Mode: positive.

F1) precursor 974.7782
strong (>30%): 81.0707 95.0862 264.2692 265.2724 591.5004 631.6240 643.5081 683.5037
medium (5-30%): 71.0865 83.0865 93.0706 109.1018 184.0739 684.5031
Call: Low-mass fragments fit 109.1018 C8H13+, 95.0862 C7H11+, 93.0706 C7H9+, 83.0865 C6H11+, 81.0707 C6H9+, 71.0865 C5H11+. RT = 13.8 min

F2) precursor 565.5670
strong (>30%): 282.2795 [C18H36NO+] 310.3109 [C20H40NO+] 565.5681 [C36H73N2O2+ (precursor)]
medium (5-30%): 281.2960 [C18H37N2+] 283.2835 299.3066 [C18H39N2O+] 309.3273 [C20H41N2+] 311.3148 327.3376 [C20H43N2O+]
Call: Likely N-[2-(hexadecanoylamino)ethyl]octadecanamide, CCCCCCCCCCCCCCCCCC(=O)NCCNC(=O)CCCCCCCCCCCCCCC or a close isomer (C36H72N2O2, [M+H]+). Class: Fatty Acyls. RT = 13.9 min.
Possible structures for C36H72N2O2 [M+H]+ (probability): 0.73 N-[2-(hexadecanoylamino)ethyl]octadecanamide, CCCCCCCCCCCCCCCCCC(=O)NCCNC(=O)CCCCCCCCCCCCCCC; 0.27 something else

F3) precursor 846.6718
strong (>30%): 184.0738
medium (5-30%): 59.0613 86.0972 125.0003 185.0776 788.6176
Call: Low-mass fragments fit 86.0972 C5H12N+, 59.0613 C2H7N2+. RT = 13.9 min

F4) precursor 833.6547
strong (>30%): 86.0972 [C5H12N+] 184.0738
medium (5-30%): 59.0614 [C2H7N2+] 125.0002 146.9821 185.0772 650.5875 651.5938 774.5796 [C44H82NNaO6P+ (C3H9N lost)] 833.6548 [C47H91N2NaO6P+ (precursor)]
weak (<5%): 60.0818 [C3H10N+] 91.9291
Call: Tentative composition C47H91N2NaO6P+. RT = 13.8 min

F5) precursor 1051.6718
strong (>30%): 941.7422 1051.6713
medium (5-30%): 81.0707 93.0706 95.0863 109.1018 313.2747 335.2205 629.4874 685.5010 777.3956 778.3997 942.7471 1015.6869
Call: Low-mass fragments fit 109.1018 C8H13+, 95.0863 C7H11+, 93.0706 C7H9+, 81.0707 C6H9+. RT = 13.9 min

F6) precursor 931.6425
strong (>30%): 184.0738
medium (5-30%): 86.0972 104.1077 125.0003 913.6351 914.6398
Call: Mass differences fit H2O to 913.6351. Low-mass fragments fit 104.1077 C5H14NO+, 86.0972 C5H12N+. RT = 13.7 min

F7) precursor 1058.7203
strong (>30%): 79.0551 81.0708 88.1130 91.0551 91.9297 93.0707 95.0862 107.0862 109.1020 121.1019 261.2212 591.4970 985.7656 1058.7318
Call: Low-mass fragments fit 121.1019 C9H13+, 109.1020 C8H13+, 107.0862 C8H11+, 95.0862 C7H11+, 93.0707 C7H9+, 91.0551 C7H7+, 88.1130 C5H14N+, 81.0708 C6H9+, 79.0551 C6H7+. RT = 13.7 min

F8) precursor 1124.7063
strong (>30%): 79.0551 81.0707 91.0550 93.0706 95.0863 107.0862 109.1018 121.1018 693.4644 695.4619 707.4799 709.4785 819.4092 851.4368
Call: Low-mass fragments fit 121.1018 C9H13+, 109.1018 C8H13+, 107.0862 C8H11+, 95.0863 C7H11+, 93.0706 C7H9+, 91.0550 C7H7+, 81.0707 C6H9+, 79.0551 C6H7+. RT = 13.8 min

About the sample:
Sample origin: Homo sapiens
Acquired on: Q-Exactive
Preparation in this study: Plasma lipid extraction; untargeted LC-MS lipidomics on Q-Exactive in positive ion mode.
Method: positive mode LC-MS, Q-Exactive
Clinical group: early-stage lung cancer
Material: plasma
Dataset: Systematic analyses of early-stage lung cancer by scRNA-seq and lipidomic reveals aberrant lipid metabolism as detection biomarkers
